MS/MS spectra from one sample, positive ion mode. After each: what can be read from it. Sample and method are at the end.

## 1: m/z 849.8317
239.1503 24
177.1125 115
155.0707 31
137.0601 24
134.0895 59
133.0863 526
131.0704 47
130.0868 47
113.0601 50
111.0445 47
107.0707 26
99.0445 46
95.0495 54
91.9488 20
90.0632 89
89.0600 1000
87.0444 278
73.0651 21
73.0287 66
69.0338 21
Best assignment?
Low-mass fragments fit 89.0600 C4H9O2+, 87.0444 C4H7O2+, 73.0287 C3H5O2+. Possible markers: 89.0600 (polyethylene glycol unit). No formula scored well. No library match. RT = 72 s CE 27.5.

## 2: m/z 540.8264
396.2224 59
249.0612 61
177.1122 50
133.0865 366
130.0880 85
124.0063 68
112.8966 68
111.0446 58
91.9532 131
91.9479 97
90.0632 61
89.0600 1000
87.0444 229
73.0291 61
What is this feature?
Low-mass fragments fit 130.0880 C6H12NO2+, 89.0600 C4H9O2+, 87.0444 C4H7O2+, 73.0291 C3H5O2+. Possible markers: 89.0600 (polyethylene glycol unit). No formula scored well. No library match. RT = 74 s CE 27.5.

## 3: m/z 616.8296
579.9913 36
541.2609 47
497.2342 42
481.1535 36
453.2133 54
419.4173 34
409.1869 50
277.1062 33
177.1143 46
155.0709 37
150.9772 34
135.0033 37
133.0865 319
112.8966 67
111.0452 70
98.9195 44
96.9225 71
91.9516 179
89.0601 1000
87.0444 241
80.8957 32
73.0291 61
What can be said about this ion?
Low-mass fragments fit 111.0452 C6H7O2+, 89.0601 C4H9O2+, 87.0444 C4H7O2+, 73.0291 C3H5O2+. Possible markers: 89.0601 (polyethylene glycol unit). No formula scored well. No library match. RT = 75 s CE 27.5.

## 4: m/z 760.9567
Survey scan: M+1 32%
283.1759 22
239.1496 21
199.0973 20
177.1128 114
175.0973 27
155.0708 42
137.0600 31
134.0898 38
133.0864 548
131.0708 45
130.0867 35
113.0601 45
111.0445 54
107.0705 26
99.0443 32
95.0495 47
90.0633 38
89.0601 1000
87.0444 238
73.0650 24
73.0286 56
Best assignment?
Low-mass fragments fit 89.0601 C4H9O2+, 87.0444 C4H7O2+, 73.0286 C3H5O2+. Possible markers: 89.0601 (polyethylene glycol unit). No formula scored well. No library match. RT = 75 s CE 27.5.

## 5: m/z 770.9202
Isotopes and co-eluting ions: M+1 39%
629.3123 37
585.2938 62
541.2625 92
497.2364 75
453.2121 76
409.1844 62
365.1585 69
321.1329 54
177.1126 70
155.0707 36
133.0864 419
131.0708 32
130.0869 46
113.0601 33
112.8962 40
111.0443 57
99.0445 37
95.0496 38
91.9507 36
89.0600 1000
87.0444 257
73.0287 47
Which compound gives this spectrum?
Reads as multiply charged ion. This ion alone may not settle the call. RT = 79 s CE 27.5.

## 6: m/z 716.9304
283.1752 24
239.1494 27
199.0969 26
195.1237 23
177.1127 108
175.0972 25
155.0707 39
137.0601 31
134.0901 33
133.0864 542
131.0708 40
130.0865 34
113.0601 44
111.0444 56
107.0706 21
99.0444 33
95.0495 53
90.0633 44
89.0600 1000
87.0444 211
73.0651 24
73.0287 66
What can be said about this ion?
Low-mass fragments fit 89.0600 C4H9O2+, 87.0444 C4H7O2+, 73.0287 C3H5O2+. Possible markers: 89.0600 (polyethylene glycol unit). No formula scored well. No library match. The spectrum may be mixed. RT = 79 s CE 27.5.

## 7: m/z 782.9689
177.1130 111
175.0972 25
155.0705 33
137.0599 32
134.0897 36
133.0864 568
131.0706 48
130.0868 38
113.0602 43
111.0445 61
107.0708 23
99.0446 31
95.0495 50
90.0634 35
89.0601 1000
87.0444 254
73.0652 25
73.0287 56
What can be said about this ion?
Low-mass fragments fit 89.0601 C4H9O2+, 87.0444 C4H7O2+, 73.0287 C3H5O2+. Possible markers: 89.0601 (polyethylene glycol unit). No formula scored well. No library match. The spectrum may be mixed. RT = 80 s CE 27.5.

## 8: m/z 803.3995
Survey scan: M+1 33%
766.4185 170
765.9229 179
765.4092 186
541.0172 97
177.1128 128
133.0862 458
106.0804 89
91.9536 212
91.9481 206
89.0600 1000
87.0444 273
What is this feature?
Reads as multiply charged ion. This ion alone may not settle the call. RT = 81 s CE 27.5.

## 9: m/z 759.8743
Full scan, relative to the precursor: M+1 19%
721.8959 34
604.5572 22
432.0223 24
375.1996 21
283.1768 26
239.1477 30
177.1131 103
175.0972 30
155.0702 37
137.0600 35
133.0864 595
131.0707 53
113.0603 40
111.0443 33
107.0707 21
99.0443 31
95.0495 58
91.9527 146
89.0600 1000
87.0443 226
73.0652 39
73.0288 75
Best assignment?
Low-mass fragments fit 89.0600 C4H9O2+, 87.0443 C4H7O2+, 73.0288 C3H5O2+. Possible markers: 89.0600 (polyethylene glycol unit). No formula scored well. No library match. RT = 82 s CE 27.5.

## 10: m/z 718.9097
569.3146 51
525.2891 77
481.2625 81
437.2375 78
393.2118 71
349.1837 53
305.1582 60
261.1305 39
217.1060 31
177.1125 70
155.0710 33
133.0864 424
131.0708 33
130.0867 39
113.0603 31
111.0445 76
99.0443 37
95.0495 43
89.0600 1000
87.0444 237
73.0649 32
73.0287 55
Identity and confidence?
Reads as multiply charged ion. This ion alone may not settle the call. The spectrum may be mixed. RT = 82 s CE 27.5.

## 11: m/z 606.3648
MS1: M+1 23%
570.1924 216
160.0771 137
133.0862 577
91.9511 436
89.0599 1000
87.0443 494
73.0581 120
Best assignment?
Low-mass fragments fit 89.0599 C4H9O2+, 87.0443 C4H7O2+. Possible markers: 89.0599 (polyethylene glycol unit). Tentative formulas, best first: C33H52NO9+ (score 0.21, explains 66%). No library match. RT = 89 s CE 27.5.

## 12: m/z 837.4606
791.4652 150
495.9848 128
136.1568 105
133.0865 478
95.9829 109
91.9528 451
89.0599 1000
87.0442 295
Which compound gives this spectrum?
Low-mass fragments fit 89.0599 C4H9O2+, 87.0442 C4H7O2+. Possible markers: 89.0599 (polyethylene glycol unit). No formula scored well. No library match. RT = 90 s CE 27.5.

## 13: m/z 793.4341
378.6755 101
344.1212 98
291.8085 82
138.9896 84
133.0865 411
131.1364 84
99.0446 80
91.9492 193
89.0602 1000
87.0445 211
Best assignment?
Low-mass fragments fit 89.0602 C4H9O2+, 87.0445 C4H7O2+. Possible markers: 89.0602 (polyethylene glycol unit). No formula scored well. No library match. RT = 90 s CE 27.5.

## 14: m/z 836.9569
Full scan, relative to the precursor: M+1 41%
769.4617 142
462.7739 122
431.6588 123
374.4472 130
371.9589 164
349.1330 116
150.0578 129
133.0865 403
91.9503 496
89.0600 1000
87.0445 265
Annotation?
Low-mass fragments fit 89.0600 C4H9O2+, 87.0445 C4H7O2+. Possible markers: 89.0600 (polyethylene glycol unit). No formula scored well. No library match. RT = 90 s CE 27.5.

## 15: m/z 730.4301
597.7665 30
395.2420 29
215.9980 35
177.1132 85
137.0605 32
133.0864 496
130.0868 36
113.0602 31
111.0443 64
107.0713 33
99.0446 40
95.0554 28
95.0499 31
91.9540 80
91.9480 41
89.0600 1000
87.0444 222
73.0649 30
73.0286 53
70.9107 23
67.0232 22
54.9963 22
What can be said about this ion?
Low-mass fragments fit 89.0600 C4H9O2+, 87.0444 C4H7O2+, 73.0286 C3H5O2+. Possible markers: 89.0600 (polyethylene glycol unit). No formula scored well. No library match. RT = 92 s CE 27.5.

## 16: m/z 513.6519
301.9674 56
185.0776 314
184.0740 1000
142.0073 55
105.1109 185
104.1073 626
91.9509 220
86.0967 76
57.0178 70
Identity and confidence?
Low-mass fragments fit 104.1073 C5H14NO+, 86.0967 C5H12N+. Possible markers: 104.1073 (choline). No formula scored well. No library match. The spectrum may be mixed. RT = 92 s CE 27.5.

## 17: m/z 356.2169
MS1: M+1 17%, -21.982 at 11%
356.2205 1000 precursor
248.9716 19
241.1573 29
235.0909 19
219.1750 626 C15H23O+ (loss of C5H8NNaO2)
189.1468 18
138.0530 793 C5H9NNaO2+
136.0370 48 C5H7NNaO2+
106.9978 19
91.9517 47
72.9173 17
Best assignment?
Best ion formula, uncertain: C20H31NNaO3+. RT = 94 s CE 27.5.

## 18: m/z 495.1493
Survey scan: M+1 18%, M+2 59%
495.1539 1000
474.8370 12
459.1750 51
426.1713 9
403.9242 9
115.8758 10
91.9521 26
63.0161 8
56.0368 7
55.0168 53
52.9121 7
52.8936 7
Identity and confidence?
Precursor loses HCl to 459.1750. Low-mass fragments fit 55.0168 C3H3O+. No formula scored well. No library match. RT = 96 s CE 27.5.

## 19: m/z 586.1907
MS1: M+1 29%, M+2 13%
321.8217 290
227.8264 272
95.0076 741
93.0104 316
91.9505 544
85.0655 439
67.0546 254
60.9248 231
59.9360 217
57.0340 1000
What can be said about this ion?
Low-mass fragments fit 67.0546 C5H7+, 57.0340 C3H5O+. No formula scored well. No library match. RT = 104 s CE 27.5.

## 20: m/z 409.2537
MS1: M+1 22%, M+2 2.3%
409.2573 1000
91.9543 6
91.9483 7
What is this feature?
Best ion formula, uncertain: C21H38NaO6+. This ion alone may not settle the call. RT = 104 s CE 27.5.

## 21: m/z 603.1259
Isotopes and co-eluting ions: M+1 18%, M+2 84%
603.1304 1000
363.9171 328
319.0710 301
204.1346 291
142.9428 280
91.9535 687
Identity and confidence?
Reads as inorganic or metal-containing ion. RT = 105 s CE 27.5.

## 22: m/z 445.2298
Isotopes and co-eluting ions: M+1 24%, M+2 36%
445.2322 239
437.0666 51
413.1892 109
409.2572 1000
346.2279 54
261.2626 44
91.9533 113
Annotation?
Best ion formula, uncertain: C20H39NaO7P+. This ion alone may not settle the call. Much of the strong signal is not assigned to this ion. RT = 105 s CE 27.5.

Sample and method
Species: Mus musculus
Instrument: Thermo Q Exactive Orbitrap
Study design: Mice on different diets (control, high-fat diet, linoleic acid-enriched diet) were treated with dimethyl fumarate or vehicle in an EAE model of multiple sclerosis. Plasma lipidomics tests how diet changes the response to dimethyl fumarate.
Run details: material: blood plasma; medium: high-fat diet; treatment: vehicle; diet: HFD; sample source: Plasma
Project: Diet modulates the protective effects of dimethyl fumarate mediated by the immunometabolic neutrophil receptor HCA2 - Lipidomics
